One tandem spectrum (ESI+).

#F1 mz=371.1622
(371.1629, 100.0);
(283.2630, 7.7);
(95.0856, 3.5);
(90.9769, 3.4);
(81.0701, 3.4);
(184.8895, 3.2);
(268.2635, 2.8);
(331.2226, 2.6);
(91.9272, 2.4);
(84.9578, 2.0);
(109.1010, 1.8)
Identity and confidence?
No confident match or formula. RT = 10.6 min

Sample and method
Mass spectrometer: Q Exactive
Study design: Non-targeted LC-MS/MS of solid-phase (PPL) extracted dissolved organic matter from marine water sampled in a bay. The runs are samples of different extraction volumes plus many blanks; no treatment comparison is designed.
Run type: blank
Method: positive mode
Data set: Marine DOM Hawaii K-Bay Survey
Tags: DOM, K-Bay, Hawaii, Environmental Metabolomics
Accession: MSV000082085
